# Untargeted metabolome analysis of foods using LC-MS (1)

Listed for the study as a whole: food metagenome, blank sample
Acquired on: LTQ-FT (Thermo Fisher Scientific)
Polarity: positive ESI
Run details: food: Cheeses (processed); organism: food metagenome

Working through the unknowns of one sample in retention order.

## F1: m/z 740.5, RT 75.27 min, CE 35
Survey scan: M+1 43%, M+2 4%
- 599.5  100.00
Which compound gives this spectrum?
Probably PE 34:1, C39H76NO8P, as [M+Na]+. This ion alone may not settle the call.

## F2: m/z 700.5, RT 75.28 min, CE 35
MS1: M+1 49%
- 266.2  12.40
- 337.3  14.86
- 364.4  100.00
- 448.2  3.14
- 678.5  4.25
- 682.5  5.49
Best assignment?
Best ion formula, uncertain: C39H75NO7P+. This ion alone may not settle the call.

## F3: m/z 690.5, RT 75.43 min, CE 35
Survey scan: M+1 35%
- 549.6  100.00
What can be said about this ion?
Likely inorganic or metal-containing ion.

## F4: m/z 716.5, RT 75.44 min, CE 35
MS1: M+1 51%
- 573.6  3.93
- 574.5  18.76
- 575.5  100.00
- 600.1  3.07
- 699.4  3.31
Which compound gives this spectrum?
Best ion formula, uncertain: C39H75NO8P+.

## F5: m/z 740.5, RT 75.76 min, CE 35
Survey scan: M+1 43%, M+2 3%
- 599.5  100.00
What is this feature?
Best ion formula, uncertain: C41H75NO8P+. A better scan would help confirm this.

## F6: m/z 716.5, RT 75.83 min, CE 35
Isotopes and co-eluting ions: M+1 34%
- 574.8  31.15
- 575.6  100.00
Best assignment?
Best ion formula, uncertain: C39H75NO8P+. A better scan would help confirm this.

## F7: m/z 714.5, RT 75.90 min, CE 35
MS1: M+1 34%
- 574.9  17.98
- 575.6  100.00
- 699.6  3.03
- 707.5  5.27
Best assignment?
Best ion formula, uncertain: C39H73NO8P+. A better scan would help confirm this.

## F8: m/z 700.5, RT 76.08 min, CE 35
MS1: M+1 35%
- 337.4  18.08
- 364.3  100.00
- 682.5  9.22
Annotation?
Best ion formula, uncertain: C39H75NO7P+. This ion alone may not settle the call.

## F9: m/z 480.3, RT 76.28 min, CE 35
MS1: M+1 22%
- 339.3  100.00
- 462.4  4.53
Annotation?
Probably LPE 18:1, C23H46NO7P, as [M+H]+.

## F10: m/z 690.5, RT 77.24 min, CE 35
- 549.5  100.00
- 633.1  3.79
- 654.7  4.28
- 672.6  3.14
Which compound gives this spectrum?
Likely inorganic or metal-containing ion. The spectrum may be mixed.

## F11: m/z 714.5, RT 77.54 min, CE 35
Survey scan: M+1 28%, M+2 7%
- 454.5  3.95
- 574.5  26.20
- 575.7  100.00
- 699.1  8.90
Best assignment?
Best ion formula, uncertain: C39H73NO8P+. A better scan would help confirm this.

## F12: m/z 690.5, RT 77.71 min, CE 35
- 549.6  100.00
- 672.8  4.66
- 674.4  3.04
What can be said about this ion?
Likely inorganic or metal-containing ion. The spectrum may be mixed.

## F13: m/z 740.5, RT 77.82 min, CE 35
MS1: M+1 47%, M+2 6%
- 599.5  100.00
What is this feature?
Tentatively the lipid PE 34:1 (C39H76NO8P, [M+Na]+). This ion alone may not settle the call.

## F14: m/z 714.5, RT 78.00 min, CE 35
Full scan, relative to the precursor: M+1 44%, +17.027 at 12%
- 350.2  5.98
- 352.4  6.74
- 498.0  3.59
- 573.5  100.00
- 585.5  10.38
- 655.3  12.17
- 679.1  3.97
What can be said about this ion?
Best ion formula, uncertain: C39H73NO8P+. A better scan would help confirm this.

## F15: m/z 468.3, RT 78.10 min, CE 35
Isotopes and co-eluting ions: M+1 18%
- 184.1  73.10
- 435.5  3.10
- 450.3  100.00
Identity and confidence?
Best ion formula, uncertain: C22H47NO7P+.
